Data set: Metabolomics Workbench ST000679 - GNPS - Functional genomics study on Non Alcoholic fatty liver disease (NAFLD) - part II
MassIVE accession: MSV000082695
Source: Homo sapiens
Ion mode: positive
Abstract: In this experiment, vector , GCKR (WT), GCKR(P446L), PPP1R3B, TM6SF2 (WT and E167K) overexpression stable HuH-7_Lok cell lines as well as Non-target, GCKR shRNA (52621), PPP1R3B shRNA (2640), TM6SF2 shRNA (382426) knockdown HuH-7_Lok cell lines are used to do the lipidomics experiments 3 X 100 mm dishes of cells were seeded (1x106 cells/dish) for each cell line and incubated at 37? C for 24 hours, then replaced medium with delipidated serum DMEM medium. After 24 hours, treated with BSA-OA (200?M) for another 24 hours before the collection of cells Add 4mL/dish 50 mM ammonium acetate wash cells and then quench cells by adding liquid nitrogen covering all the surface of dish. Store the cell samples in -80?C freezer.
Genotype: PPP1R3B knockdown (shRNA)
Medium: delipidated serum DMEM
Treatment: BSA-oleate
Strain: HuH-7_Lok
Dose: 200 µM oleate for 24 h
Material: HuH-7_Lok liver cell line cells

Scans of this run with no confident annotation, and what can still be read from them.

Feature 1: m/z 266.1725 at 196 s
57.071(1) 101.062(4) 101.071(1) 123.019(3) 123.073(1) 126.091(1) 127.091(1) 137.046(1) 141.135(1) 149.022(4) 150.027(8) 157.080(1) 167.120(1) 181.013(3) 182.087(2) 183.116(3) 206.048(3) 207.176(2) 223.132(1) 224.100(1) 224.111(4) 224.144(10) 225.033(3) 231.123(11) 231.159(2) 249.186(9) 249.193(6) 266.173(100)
Composition C13H25NNaO3+; not identified further. Another ion of the same compound would help confirm this.

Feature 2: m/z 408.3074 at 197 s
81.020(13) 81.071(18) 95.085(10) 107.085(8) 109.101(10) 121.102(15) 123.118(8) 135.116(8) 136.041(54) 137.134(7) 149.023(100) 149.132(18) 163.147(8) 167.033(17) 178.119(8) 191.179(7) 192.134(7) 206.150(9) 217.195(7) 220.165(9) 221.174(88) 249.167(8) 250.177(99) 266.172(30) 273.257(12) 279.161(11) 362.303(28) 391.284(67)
Ranked ion formulas (unconfirmed): C22H43NNaO4+ (79% of fragment height). By mass alone: 149.132 C11H17+, 135.116 C10H15+, 121.102 C9H13+, 109.101 C8H13+, 107.085 C8H11+, 95.085 C7H11+.

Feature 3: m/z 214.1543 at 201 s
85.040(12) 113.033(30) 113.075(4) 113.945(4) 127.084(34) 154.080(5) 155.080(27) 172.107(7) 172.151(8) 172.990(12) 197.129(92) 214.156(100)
Best ion formula, uncertain: C10H20N3O2+. Another ion of the same compound would help confirm this. Confidence 0.50.
Peak formulas, by exact mass: 85.040 = C3H5N2O+ (C7H15NO lost) | 113.033 = C4H5N2O2+ (C6H15N lost) | 172.107 = C7H14N3O2+ (C3H6 lost) | 197.129 = C10H17N2O2+ (NH3 lost) | 214.156 = C10H20N3O2+ (precursor)

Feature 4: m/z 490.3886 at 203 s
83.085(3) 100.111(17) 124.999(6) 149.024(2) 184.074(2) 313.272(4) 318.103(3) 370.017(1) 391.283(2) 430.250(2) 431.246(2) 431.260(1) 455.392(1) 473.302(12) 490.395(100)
By mass alone: 100.111 C6H14N+, 83.085 C6H11+.

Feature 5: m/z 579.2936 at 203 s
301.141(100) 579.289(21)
Best ion formula, uncertain: C32H44NaO8+. Confidence 0.68.

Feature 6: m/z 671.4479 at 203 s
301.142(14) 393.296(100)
Best ion formula, uncertain: C38H64NaO8+. Confidence 0.69.
Peak formulas, by exact mass: 393.296 = C22H42NaO4+

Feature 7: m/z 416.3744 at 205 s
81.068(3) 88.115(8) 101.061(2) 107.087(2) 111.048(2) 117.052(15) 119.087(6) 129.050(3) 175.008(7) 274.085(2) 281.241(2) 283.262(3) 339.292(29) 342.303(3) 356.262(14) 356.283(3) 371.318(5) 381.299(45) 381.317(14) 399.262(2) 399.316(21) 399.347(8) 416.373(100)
Best ion formula, uncertain: C24H50NO4+. A better scan would help confirm this.

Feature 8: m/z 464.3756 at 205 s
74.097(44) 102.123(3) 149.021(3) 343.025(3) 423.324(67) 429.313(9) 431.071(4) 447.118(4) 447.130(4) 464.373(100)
Best ion formula, uncertain: C28H50NO4+. A better scan would help confirm this.

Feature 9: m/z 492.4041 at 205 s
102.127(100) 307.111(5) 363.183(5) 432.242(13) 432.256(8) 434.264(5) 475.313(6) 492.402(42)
Best ion formula, uncertain: C30H54NO4+. A better scan would help confirm this. Confidence 0.79.

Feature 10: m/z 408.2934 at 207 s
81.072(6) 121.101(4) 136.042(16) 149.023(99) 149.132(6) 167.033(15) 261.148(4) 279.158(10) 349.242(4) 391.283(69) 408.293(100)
Best ion formula, uncertain: C24H42NO2S+. Some main peaks are unassigned, so the spectrum may be mixed.

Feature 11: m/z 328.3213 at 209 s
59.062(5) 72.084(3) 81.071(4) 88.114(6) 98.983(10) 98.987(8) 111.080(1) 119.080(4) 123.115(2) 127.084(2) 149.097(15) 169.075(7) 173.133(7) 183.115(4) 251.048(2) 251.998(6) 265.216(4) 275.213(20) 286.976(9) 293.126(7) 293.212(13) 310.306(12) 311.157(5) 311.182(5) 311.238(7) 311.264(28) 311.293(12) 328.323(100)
Composition C20H42NO2+; not identified further.

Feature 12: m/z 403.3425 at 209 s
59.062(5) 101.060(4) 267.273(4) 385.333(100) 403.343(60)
C23H47O5+; most likely C23H46O5 as [M+H]+. No structure assigned. A better scan would help confirm this. Confidence 0.90.
Peak formulas, by exact mass: 101.060 = C5H9O2+ | 385.333 = C23H45O4+ (H2O lost) | 403.343 = C23H47O5+ (precursor)
Possible structures for C23H46O5 [M+H]+ (probability): [3-hydroxy-2,2-bis(hydroxymethyl)propyl] octadecanoate, CCCCCCCCCCCCCCCCCC(=O)OCC(CO)(CO)CO (18%) | CC(CCC(C(=O)OCC(CO)(CO)CO)C(C)CC(C)(C)C)CC(C)(C)C (5%) | none of these (77%)

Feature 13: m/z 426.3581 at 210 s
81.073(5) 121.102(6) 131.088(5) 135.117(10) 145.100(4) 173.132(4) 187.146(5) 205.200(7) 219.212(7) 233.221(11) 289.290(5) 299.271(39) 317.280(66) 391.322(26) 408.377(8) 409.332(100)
Precursor loses NH3 to 409.332, H2O + NH3 to 391.322. By mass alone: 135.117 C10H15+.

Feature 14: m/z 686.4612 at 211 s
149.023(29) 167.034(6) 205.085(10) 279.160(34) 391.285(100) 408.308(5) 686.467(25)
Best ion formula, uncertain: C40H64NO8+. Another ion of the same compound would help confirm this. Confidence 0.76.
Peak formulas, by exact mass: 149.023 = C8H5O3+ | 167.034 = C8H7O4+ | 205.085 = C12H13O3+ | 279.160 = C16H23O4+ | 391.285 = C24H39O4+ | 686.467 = C40H64NO8+ (precursor)

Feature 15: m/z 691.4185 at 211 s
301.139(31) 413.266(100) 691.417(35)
Best ion formula, uncertain: C40H60NaO8+. Confidence 0.78.
Peak formulas, by exact mass: 301.139 = C16H22NaO4+ | 691.417 = C40H60NaO8+ (precursor)

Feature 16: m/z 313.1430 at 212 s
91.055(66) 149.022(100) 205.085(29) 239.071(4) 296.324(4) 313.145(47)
Likely Benzyl butyl phthalate, CCCCOC(=O)c1ccccc1C(=O)OCc1ccccc1 or a close isomer (C19H20O4, [M+H]+). Confidence 0.80.
Peak formulas, by exact mass: 91.055 = C7H7+ | 149.022 = C8H5O3+ (C11H16O lost) | 205.085 = C12H13O3+ (C7H8O lost) | 239.071 = C15H11O3+ (C4H10O lost) | 313.145 = C19H21O4+ (precursor)
Possible structures for C19H20O4 [M+H]+ (probability): Benzyl butyl phthalate, CCCCOC(=O)c1ccccc1C(=O)OCc1ccccc1 (44%) | none of these (56%)

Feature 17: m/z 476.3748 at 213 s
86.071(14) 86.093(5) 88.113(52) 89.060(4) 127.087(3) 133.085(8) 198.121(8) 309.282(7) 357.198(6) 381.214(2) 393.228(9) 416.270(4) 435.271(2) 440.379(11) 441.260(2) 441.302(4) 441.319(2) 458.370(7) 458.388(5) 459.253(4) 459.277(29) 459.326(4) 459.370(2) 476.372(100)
By mass alone: 127.087 C6H11N2O+, 89.060 C4H9O2+, 88.113 C5H14N+.

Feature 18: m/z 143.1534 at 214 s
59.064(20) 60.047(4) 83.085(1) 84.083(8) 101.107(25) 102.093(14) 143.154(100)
C8H19N2+; most likely C8H18N2 as [M+H]+. No structure assigned.

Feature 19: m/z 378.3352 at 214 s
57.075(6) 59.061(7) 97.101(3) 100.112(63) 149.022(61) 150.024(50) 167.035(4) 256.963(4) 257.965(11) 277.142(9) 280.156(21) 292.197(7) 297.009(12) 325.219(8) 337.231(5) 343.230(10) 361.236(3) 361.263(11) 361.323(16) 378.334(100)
Best ion formula, uncertain: C22H45NNaO2+. Another ion of the same compound would help confirm this.
